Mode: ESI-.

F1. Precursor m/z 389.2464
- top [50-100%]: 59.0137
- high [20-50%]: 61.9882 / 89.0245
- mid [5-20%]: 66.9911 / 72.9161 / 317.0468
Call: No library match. No formula scored well. Low-mass fragments fit 89.0245 C3H5O3-, 59.0137 C2H3O2-. Collision energy 27.5.

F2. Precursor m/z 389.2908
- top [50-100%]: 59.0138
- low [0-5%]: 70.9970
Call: Ion C21H41O6-, likely [M-H]- of C21H42O6; structure open. Collision energy 27.5.
Peak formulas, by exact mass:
- m/z 59.0138 C2H3O2-

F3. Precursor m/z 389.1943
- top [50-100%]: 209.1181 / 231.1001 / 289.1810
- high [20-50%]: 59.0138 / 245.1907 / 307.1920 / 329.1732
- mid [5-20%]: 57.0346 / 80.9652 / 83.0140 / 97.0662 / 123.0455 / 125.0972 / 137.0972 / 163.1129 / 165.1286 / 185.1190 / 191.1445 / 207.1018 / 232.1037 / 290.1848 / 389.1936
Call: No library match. No formula scored well. Mass differences fit C2H4O2 to 329.1732. Low-mass fragments fit 165.1286 C11H17O-, 163.1129 C11H15O-, 137.0972 C9H13O-, 125.0972 C8H13O-, 123.0455 C7H7O2-, 97.0662 C6H9O-, 83.0140 C4H3O2-, 59.0138 C2H3O2-, 57.0346 C3H5O-. Collision energy 27.5.

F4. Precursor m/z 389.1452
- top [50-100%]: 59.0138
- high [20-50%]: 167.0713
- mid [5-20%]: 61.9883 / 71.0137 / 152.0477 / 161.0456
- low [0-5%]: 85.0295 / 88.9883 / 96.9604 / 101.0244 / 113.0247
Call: [M+CH3COO]- of C15H22O8; a weak lead is COc1cc(CCO)ccc1OC1OC(CO)C(O)C(O)C1O or something close to it. Class: Organooxygen compounds. Collision energy 27.5.
Chance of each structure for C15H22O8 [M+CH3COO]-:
- 0.61 COc1cc(CCO)ccc1OC1OC(CO)C(O)C(O)C1O
- 0.39 not listed
Peak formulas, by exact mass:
- m/z 59.0138 C2H3O2-
- m/z 71.0137 C3H3O2-
- m/z 152.0477 C8H8O3-•
- m/z 161.0456 C6H9O5-
- m/z 167.0713 C9H11O3-

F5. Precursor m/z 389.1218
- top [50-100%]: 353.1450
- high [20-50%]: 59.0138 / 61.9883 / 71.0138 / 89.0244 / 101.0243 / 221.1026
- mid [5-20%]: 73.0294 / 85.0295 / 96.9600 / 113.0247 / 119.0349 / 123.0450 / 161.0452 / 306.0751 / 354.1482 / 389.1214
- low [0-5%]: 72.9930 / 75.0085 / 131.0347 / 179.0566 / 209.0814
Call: Best ion formula, uncertain: C14H26ClO10-. Collision energy 27.5.
Peak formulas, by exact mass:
- m/z 59.0138 C2H3O2-
- m/z 71.0138 C3H3O2-
- m/z 73.0294 C3H5O2-
- m/z 85.0295 C4H5O2-
- m/z 89.0244 C3H5O3-
- m/z 101.0243 C4H5O3-
- m/z 113.0247 C5H5O3-
- m/z 119.0349 C4H7O4-
- m/z 123.0450 C7H7O2-
- m/z 161.0452 C6H9O5-
- m/z 389.1214 precursor

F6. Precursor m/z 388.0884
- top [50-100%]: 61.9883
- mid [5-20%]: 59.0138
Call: Best ion formula, uncertain: C15H18NO11-. Collision energy 27.5.
Peak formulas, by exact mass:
- m/z 59.0138 C2H3O2-

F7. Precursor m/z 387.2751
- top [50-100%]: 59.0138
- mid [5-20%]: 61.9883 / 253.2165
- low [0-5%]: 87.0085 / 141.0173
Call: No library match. Tentative formulas, best first: C21H39O6- (score 0.82, explains 43%). If right, neutral C21H40O6, [M-H]-. Low-mass fragments fit 59.0138 C2H3O2-. Collision energy 27.5.

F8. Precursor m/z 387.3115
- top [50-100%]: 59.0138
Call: Best ion formula, uncertain: C22H43O5-. Collision energy 27.5.
Peak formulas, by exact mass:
- m/z 59.0138 C2H3O2-

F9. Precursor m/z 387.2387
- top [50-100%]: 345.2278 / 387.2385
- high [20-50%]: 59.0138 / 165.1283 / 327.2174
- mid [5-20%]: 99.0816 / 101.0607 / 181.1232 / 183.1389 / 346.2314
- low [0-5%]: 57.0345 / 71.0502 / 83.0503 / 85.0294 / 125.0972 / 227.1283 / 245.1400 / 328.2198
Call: The ion is C20H35O7-. Collision energy 27.5.

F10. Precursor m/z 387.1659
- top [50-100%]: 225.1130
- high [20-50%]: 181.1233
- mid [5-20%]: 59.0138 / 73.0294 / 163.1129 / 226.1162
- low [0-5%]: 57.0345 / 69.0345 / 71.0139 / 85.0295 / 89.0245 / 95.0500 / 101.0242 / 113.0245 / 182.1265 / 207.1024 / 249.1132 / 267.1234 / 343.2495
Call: Ion C18H27O9-, likely [M-H]- of C18H28O9; structure open. Collision energy 27.5.
Peak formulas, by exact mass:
- m/z 59.0138 C2H3O2-
- m/z 73.0294 C3H5O2-
- m/z 163.1129 C11H15O-
- m/z 181.1233 C11H17O2-
- m/z 225.1130 C12H17O4-

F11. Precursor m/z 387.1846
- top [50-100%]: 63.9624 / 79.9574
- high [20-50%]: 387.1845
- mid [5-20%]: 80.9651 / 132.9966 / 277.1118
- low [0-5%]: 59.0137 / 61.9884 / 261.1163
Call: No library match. Tentative formulas, best first: C19H31O6S- (score 0.36, explains 88%). Collision energy 27.5.

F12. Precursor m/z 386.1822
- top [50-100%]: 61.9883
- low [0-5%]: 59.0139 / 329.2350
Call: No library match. Tentative formulas, best first: C18H28NO8- (score 0.90, explains 89%). Collision energy 27.5.

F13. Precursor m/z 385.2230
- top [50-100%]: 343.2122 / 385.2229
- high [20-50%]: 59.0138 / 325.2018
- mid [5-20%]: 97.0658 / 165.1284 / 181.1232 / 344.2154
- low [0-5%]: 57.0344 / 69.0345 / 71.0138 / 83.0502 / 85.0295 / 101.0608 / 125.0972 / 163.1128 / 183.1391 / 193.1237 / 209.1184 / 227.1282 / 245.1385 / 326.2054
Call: The ion is C20H33O7-. Collision energy 27.5.

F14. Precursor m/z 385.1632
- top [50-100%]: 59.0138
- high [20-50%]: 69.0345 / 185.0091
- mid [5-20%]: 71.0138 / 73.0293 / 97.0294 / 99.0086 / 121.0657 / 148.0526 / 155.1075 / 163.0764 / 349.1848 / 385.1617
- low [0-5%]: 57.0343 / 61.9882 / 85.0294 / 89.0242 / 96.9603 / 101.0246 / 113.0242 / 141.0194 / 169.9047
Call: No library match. No formula scored well. Low-mass fragments fit 99.0086 C4H3O3-, 97.0294 C5H5O2-, 73.0293 C3H5O2-, 71.0138 C3H3O2-, 69.0345 C4H5O-, 59.0138 C2H3O2-. Collision energy 27.5.

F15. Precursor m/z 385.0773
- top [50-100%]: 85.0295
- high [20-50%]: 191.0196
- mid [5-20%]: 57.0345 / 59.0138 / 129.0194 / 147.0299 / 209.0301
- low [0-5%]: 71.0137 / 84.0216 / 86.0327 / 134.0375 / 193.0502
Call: [M-H]- of C16H18O11, probably O-Feruloylgalactaric acid, COc1cc(C=CC(=O)OC(C(=O)O)C(O)C(O)C(O)C(=O)O)ccc1O. Class: Organooxygen compounds. Collision energy 27.5.
Chance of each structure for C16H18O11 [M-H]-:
- 0.82 O-Feruloylgalactaric acid, COc1cc(C=CC(=O)OC(C(=O)O)C(O)C(O)C(O)C(=O)O)ccc1O
- 0.18 not listed
Peak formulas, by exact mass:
- m/z 57.0345 C3H5O-
- m/z 59.0138 C2H3O2- acetate or sugar cross-ring ion
- m/z 85.0295 C4H5O2-
- m/z 129.0194 C5H5O4-
- m/z 147.0299 C5H7O5-
- m/z 191.0196 C6H7O7- from *C(C(=O)O)C(O)C(O)C(O)C(=O)O
- m/z 209.0301 C6H9O8- from *OC(C(=O)O)C(O)C(O)C(O)C(=O)O

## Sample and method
Species named by the depositors: Boehmeria nivea
Mass spectrometer: Q Exactive
Title: Reference metabolome of Boehmeria nivea, several tissues, redundant spectra removed
